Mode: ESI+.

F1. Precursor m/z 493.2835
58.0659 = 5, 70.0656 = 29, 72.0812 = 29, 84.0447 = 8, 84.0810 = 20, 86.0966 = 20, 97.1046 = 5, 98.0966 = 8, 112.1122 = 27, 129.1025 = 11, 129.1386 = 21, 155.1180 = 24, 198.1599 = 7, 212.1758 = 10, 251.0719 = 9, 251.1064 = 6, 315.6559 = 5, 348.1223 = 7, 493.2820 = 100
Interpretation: [M+H]+ of C28H36N4O4; a weak lead is O=C1C2c3cc(ccc3OC2c2ccc(O)cc2)C2CC(O)=NCCCN1CCCCNCCCN2 or something close to it. A better scan would help confirm this. (p = 0.50). Retention time: 1.5 min.
Possible structures for C28H36N4O4 [M+H]+ (probability): O=C1C2c3cc(ccc3OC2c2ccc(O)cc2)C2CC(O)=NCCCN1CCCCNCCCN2: 0.30; O=C1CC2NCCCNCCCCN(CCCN1)C(=O)C=Cc1ccc(O)c(c1)Oc1ccc2cc1: 0.07; O=C1CC2NCCCNCCCCN(CCCN1)C(=O)C1c3c(cccc32)OC1c1ccc(O)cc1: 0.04; none of these: 0.59

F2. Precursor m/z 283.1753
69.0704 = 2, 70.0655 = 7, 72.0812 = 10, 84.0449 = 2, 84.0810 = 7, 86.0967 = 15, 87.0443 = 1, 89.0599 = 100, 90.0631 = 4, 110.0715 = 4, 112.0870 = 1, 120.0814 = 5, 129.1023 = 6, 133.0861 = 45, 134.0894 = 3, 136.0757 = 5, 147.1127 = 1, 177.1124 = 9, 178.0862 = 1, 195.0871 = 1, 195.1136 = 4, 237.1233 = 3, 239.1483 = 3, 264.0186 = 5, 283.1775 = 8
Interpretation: Low-mass fragments fit 89.0599 C4H9O2+, 86.0967 C5H12N+, 84.0810 C5H10N+, 72.0812 C4H10N+, 70.0655 C4H8N+. Possible markers: 89.0599 (polyethylene glycol unit). Retention time: 1.6 min.

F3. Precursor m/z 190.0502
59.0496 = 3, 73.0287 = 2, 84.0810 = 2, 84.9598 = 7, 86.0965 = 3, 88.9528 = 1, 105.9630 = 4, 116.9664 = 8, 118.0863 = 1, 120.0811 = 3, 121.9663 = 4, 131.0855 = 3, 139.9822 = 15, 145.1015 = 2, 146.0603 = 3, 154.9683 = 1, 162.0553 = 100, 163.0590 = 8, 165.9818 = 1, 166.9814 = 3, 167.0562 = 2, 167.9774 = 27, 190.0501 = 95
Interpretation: Precursor loses CO to 162.0553. [M+H]+ of C10H7NO3, probably Kynurenic acid, O=C(O)c1cc(=O)c2ccccc2[nH]1. Likely class: Quinolines and derivatives. (p = 0.76). Retention time: 1.4 min.
Possible structures for C10H7NO3 [M+H]+ (probability): Kynurenic acid, O=C(O)c1cc(=O)c2ccccc2[nH]1: 0.76; none of these: 0.24

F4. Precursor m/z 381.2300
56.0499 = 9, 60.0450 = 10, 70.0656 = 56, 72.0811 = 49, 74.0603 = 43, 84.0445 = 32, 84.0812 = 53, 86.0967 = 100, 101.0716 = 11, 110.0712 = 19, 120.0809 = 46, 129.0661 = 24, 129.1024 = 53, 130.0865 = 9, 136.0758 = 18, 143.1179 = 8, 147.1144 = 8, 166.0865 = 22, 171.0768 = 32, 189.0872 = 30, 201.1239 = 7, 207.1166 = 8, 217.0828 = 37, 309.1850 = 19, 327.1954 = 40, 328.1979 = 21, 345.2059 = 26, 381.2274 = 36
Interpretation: Low-mass fragments fit 129.0661 C5H9N2O2+, 120.0809 C8H10N+, 86.0967 C5H12N+, 84.0812 C5H10N+, 84.0445 C4H6NO+, 74.0603 C3H8NO+, 72.0811 C4H10N+, 70.0656 C4H8N+. Possible markers: 120.0809 (phenylalanine immonium), 86.0967 (leucine or isoleucine immonium), 84.0812 (lysine or pipecolate immonium). Retention time: 1.6 min.

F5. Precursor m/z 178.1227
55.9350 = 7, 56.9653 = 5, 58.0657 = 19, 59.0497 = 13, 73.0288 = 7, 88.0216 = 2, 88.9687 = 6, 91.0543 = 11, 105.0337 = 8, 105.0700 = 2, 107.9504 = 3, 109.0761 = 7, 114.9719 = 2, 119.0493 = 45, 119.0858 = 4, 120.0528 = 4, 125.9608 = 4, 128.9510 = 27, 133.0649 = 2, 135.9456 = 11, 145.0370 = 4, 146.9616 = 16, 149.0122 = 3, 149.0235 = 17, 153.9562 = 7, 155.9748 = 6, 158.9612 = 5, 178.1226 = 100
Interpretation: Precursor loses C3H9N to 119.0493. Fragments: 119.0493 C8H7O+, 91.0543 C7H7+, 59.0497 C3H7O+, 58.0657 C3H8N+. [M]+ of C11H16NO; best candidate, uncertain: trimethyl(phenacyl)azanium, C[N+](C)(C)CC(=O)c1ccccc1. Retention time: 1.6 min.

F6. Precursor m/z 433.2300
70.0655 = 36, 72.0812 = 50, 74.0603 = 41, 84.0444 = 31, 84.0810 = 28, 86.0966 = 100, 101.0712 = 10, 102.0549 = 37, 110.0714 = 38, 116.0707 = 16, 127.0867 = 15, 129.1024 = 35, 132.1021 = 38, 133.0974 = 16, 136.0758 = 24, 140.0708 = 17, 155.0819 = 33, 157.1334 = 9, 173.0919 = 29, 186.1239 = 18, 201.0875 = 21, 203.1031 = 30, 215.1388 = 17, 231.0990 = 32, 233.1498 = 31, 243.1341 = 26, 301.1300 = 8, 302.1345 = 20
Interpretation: Likely formula C18H32N4O8 ([M+H]+, ion C18H33N4O8+). (p = 0.85). Retention time: 1.5 min.

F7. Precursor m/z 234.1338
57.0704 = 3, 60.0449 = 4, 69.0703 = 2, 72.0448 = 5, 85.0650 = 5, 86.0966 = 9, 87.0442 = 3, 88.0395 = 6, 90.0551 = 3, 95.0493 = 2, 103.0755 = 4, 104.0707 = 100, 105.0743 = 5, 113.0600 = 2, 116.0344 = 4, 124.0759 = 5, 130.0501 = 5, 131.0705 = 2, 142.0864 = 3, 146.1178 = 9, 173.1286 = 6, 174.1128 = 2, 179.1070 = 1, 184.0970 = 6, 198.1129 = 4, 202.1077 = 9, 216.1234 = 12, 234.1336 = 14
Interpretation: Precursor loses H2O to 216.1234. Main product ions: 216.1234 C10H18NO4+, 202.1077 C9H16NO4+, 146.1178 C7H16NO2+, 104.0707 C4H10NO2+. [M+H]+ of C10H19NO5; best candidate, uncertain: Methyl pantothenate, COC(=O)CCNC(=O)C(O)C(C)(C)CO. (p = 0.64). Retention time: 1.6 min.
Possible structures for C10H19NO5 [M+H]+ (probability): Methyl pantothenate, COC(=O)CCNC(=O)C(O)C(C)(C)CO: 0.64; none of these: 0.36

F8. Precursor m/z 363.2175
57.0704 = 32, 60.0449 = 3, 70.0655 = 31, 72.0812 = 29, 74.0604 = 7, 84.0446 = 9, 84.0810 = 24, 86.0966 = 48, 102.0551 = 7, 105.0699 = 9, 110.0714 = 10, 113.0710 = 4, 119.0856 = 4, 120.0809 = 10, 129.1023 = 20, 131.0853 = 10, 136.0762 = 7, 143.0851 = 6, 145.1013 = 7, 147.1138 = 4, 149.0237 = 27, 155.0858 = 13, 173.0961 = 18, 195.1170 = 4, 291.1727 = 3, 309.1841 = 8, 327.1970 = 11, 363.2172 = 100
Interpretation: Precursor loses 2 H2O to 327.1970. Low-mass fragments fit 155.0858 C12H11+, 131.0853 C10H11+, 120.0809 C8H10N+, 86.0966 C5H12N+, 84.0810 C5H10N+, 72.0812 C4H10N+, 70.0655 C4H8N+, 57.0704 C4H9+. Possible markers: 120.0809 (phenylalanine immonium), 86.0966 (leucine or isoleucine immonium), 84.0810 (lysine or pipecolate immonium). Retention time: 1.7 min.

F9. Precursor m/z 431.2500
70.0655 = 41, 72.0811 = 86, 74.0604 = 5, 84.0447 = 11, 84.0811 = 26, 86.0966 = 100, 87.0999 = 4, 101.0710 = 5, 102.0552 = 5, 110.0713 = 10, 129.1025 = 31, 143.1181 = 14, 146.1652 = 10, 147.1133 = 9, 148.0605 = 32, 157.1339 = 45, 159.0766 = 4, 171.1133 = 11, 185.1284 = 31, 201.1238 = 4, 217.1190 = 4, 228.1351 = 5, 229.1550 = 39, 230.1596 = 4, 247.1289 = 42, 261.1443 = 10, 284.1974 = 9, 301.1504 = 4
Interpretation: Likely formula C19H34N4O7 ([M+H]+, ion C19H35N4O7+). (p = 0.87). Retention time: 1.5 min.

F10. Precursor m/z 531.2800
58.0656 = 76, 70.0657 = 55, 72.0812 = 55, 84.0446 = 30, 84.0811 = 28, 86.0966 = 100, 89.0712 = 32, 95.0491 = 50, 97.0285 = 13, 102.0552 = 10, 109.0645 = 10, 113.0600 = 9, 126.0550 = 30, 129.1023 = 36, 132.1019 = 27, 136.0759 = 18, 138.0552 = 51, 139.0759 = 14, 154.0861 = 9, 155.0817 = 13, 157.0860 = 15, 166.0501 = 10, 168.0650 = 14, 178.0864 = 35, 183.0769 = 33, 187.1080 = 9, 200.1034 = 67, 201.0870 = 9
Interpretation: Low-mass fragments fit 138.0552 C7H8NO2+, 89.0712 C3H9N2O+, 86.0966 C5H12N+, 84.0811 C5H10N+, 84.0446 C4H6NO+, 72.0812 C4H10N+, 70.0657 C4H8N+, 58.0656 C3H8N+. Possible markers: 86.0966 (leucine or isoleucine immonium), 84.0811 (lysine or pipecolate immonium), 84.0446 (glutamate or glutamine fragment). Retention time: 1.6 min.

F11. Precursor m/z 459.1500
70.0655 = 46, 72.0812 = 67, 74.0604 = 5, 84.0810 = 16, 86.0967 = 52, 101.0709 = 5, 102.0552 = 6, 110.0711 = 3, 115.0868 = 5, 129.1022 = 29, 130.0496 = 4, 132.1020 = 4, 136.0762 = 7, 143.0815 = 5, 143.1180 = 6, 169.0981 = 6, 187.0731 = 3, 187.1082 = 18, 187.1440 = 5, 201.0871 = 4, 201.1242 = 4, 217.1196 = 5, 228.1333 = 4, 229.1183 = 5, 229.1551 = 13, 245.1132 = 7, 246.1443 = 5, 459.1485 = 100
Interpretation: Low-mass fragments fit 136.0762 C8H10NO+, 115.0868 C5H11N2O+, 102.0552 C4H8NO2+, 101.0709 C4H9N2O+, 86.0967 C5H12N+, 84.0810 C5H10N+, 72.0812 C4H10N+, 70.0655 C4H8N+. Possible markers: 86.0967 (leucine or isoleucine immonium), 84.0810 (lysine or pipecolate immonium), 70.0655 (proline immonium). Retention time: 1.5 min.

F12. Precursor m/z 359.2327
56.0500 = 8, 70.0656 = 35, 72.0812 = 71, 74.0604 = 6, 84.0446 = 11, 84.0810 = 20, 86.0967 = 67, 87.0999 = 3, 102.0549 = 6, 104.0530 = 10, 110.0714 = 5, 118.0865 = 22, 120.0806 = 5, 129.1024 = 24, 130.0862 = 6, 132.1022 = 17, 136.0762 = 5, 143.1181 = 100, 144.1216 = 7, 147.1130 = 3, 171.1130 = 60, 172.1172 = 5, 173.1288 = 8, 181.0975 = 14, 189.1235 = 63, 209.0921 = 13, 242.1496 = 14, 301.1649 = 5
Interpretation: Low-mass fragments fit 132.1022 C6H14NO2+, 118.0865 C5H12NO2+, 86.0967 C5H12N+, 84.0810 C5H10N+, 84.0446 C4H6NO+, 72.0812 C4H10N+, 70.0656 C4H8N+, 56.0500 C3H6N+. Possible markers: 86.0967 (leucine or isoleucine immonium), 84.0810 (lysine or pipecolate immonium), 70.0656 (proline immonium). Ranked ion formulas (unconfirmed): C21H31N2O3+ (90% of fragment height). Top candidate: [M+H]+ of C21H30N2O3. Retention time: 1.5 min.

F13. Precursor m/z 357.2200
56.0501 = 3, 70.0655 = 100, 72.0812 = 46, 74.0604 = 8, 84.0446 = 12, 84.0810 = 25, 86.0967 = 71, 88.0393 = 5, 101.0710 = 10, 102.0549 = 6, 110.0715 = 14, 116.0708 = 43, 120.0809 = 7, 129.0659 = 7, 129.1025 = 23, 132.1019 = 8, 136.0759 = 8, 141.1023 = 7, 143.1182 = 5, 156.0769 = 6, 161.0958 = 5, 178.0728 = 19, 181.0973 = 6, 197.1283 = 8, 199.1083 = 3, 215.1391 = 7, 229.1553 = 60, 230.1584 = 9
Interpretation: Low-mass fragments fit 129.1025 C6H13N2O+, 116.0708 C5H10NO2+, 101.0710 C4H9N2O+, 86.0967 C5H12N+, 84.0810 C5H10N+, 84.0446 C4H6NO+, 72.0812 C4H10N+, 70.0655 C4H8N+. Possible markers: 86.0967 (leucine or isoleucine immonium), 84.0810 (lysine or pipecolate immonium), 70.0655 (proline immonium). Ranked ion formulas (unconfirmed): C18H33N2O3S+ (96% of fragment height). Retention time: 1.6 min.

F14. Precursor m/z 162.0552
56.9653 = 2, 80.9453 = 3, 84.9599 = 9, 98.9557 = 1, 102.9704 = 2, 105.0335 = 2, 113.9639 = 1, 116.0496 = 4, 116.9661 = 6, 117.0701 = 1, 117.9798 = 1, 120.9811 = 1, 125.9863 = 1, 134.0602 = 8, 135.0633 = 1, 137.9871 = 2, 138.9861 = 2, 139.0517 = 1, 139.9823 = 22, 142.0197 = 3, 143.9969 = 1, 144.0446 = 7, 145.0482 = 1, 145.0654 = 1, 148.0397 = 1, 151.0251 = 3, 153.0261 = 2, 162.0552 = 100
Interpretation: Precursor loses H2O to 144.0446, CO to 134.0602, CH2O2 to 116.0496. Likely formula C9H7NO2 ([M+H]+, ion C9H8NO2+). Retention time: 1.6 min.

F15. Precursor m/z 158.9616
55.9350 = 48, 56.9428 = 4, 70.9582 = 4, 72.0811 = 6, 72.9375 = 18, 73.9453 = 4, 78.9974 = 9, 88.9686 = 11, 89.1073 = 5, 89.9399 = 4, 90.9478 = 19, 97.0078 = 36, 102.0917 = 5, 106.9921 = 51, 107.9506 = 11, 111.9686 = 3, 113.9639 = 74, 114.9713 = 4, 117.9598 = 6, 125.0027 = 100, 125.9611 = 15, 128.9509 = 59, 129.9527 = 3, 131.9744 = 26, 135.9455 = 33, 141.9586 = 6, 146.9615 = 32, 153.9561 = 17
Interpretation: Reads as inorganic or metal-containing ion. (p = 0.80). Retention time: 1.5 min.

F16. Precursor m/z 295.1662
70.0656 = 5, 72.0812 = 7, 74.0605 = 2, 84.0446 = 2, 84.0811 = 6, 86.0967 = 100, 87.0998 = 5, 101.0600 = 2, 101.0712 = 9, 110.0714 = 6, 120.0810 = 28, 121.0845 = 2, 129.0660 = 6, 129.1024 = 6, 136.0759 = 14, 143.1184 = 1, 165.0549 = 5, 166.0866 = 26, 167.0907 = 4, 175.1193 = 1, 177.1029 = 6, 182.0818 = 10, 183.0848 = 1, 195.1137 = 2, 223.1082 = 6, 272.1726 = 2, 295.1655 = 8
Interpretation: Peaks explained: 182.0818 C9H12NO3+, 166.0866 C9H12NO2+, 136.0759 C8H10NO+, 120.0810 C8H10N+, 101.0712 C4H9N2O+, 86.0967 C5H12N+. [M+H]+ of C15H22N2O4; probably H-Tyr-Leu-OH, CC(C)CC(NC(=O)C(N)Cc1ccc(O)cc1)C(=O)O or a near isomer. (p = 0.74). Retention time: 1.4 min.

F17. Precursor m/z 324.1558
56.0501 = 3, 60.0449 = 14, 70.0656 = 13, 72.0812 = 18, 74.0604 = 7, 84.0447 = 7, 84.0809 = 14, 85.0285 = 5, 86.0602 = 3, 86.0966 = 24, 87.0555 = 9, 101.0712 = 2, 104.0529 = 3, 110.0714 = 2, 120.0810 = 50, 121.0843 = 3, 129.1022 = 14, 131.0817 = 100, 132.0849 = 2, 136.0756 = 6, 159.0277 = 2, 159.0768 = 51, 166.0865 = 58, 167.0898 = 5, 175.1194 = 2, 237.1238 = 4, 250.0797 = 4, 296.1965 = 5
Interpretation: [M+H]+ of C15H21N3O5; a weak lead is Ser-Ala-Phe, CC(NC(=O)C(N)CO)C(=O)NC(Cc1ccccc1)C(=O)O or something close to it. (p = 0.65). Retention time: 1.4 min.
Possible structures for C15H21N3O5 [M+H]+ (probability): Ser-Ala-Phe, CC(NC(=O)C(N)CO)C(=O)NC(Cc1ccccc1)C(=O)O: 0.65; none of these: 0.35

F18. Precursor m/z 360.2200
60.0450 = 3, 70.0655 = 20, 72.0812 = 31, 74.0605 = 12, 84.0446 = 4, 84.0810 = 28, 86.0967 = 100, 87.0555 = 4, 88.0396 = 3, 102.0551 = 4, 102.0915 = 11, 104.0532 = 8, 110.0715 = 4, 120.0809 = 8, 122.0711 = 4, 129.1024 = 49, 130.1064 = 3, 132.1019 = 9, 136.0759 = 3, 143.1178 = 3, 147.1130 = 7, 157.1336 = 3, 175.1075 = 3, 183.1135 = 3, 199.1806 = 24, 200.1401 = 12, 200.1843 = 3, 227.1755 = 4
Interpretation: Low-mass fragments fit 147.1130 C6H15N2O2+, 120.0809 C8H10N+, 86.0967 C5H12N+, 84.0810 C5H10N+, 74.0605 C3H8NO+, 72.0812 C4H10N+, 70.0655 C4H8N+. Possible markers: 86.0967 (leucine or isoleucine immonium), 84.0810 (lysine or pipecolate immonium), 70.0655 (proline immonium). Retention time: 1.4 min.

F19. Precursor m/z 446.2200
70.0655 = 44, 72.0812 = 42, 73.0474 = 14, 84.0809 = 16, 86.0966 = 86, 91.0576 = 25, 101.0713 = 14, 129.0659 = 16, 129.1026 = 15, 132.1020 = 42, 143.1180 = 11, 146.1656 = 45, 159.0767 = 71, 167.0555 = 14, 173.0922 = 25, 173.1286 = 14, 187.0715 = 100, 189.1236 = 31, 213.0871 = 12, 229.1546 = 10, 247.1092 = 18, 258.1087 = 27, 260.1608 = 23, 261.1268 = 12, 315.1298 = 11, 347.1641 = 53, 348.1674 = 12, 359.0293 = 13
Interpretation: Low-mass fragments fit 173.0922 C7H13N2O3+, 159.0767 C6H11N2O3+, 146.1656 C7H20N3+, 129.0659 C5H9N2O2+, 86.0966 C5H12N+, 84.0809 C5H10N+, 72.0812 C4H10N+, 70.0655 C4H8N+. Possible markers: 86.0966 (leucine or isoleucine immonium), 84.0809 (lysine or pipecolate immonium), 70.0655 (proline immonium). Retention time: 1.6 min.

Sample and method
Sample origin: Rattus norvegicus
Acquired on: Q Exactive
Study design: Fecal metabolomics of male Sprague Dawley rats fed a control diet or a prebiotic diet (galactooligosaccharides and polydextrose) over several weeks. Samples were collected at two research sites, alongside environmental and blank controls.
Material: feces
Data set: ONR RatStudy
MassIVE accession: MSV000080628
